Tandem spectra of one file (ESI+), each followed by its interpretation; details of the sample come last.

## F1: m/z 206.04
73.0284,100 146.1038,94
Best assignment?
Likely inorganic or metal-containing ion. A better scan would help confirm this. (p = 0.78). Retention 2.7 min.

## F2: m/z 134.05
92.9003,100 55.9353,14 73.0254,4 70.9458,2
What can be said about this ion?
Likely inorganic or metal-containing ion. A better scan would help confirm this. (p = 0.78). Retention 2.7 min.

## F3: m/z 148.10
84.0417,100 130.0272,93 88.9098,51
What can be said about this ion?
Likely inorganic or metal-containing ion. A better scan would help confirm this. (p = 0.78). Retention 2.7 min.

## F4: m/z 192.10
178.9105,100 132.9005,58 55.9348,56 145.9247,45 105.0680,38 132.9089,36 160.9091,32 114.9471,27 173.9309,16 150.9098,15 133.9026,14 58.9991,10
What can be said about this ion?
Likely inorganic or metal-containing ion. A better scan would help confirm this. (p = 0.78). Retention 2.7 min.

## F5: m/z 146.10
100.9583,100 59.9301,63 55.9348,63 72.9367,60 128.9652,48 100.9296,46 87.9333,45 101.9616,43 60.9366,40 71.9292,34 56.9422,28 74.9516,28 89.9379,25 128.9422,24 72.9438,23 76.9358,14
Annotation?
Likely inorganic or metal-containing ion. (p = 0.80). Retention 2.7 min.

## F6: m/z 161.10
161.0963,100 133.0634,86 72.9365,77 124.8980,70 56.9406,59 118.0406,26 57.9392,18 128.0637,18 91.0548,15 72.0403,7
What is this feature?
Likely inorganic or metal-containing ion. A better scan would help confirm this. (p = 0.78). Retention 2.7 min.

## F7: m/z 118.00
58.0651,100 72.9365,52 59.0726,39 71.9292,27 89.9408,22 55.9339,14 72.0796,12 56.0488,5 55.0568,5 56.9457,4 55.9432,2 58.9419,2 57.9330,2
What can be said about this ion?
Likely inorganic or metal-containing ion. (p = 0.80). Retention 2.7 min.

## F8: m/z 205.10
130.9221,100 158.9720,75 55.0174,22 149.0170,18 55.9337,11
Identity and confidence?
Likely inorganic or metal-containing ion. A better scan would help confirm this. (p = 0.78). Retention 2.7 min.

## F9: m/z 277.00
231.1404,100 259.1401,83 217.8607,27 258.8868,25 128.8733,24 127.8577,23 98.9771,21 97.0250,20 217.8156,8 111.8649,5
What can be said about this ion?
Likely inorganic or metal-containing ion. A better scan would help confirm this. (p = 0.78). Retention 2.7 min.

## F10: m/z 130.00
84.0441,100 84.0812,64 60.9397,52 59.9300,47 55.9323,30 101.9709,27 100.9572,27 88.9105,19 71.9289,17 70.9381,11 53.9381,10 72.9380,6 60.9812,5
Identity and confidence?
Likely inorganic or metal-containing ion. A better scan would help confirm this. (p = 0.78). Retention 2.7 min.

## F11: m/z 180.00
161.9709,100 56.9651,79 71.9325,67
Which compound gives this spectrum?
Likely inorganic or metal-containing ion. A better scan would help confirm this. (p = 0.78). Retention 2.7 min.

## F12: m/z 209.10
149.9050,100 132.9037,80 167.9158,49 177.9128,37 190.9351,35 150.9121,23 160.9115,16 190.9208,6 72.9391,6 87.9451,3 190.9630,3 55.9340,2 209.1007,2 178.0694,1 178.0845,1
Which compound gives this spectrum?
Likely inorganic or metal-containing ion. (p = 0.80). Retention 2.7 min.

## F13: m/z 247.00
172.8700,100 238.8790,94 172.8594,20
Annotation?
Likely inorganic or metal-containing ion. A better scan would help confirm this. (p = 0.78). Retention 2.7 min.

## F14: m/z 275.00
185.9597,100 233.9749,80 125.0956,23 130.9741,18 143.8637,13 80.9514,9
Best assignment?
Likely inorganic or metal-containing ion. A better scan would help confirm this. (p = 0.78). Retention 2.7 min.

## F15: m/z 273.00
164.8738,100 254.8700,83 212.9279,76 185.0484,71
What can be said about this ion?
Likely inorganic or metal-containing ion. A better scan would help confirm this. (p = 0.78). Retention 2.7 min.

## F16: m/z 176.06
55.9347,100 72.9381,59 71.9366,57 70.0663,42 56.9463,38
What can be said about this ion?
Likely inorganic or metal-containing ion. A better scan would help confirm this. (p = 0.78) The spectrum may be mixed. Retention 2.7 min.

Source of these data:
Organism or sample type: Mus musculus
Instrument: ABI Sciex 5600 TripleTOF
Study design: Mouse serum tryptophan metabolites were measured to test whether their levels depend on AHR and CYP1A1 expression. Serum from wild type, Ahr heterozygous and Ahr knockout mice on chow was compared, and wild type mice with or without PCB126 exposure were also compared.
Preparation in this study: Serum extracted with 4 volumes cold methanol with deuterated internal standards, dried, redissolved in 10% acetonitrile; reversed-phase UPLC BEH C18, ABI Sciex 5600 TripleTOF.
Sample: material: serum; treatment: none (chow diet); genotype: Ahr heterozygous (Ahr+/-); chromatography: Reversed phase; ACQUITY UPLC BEH C18 (100 x 2.1mm,1.7um)
Title: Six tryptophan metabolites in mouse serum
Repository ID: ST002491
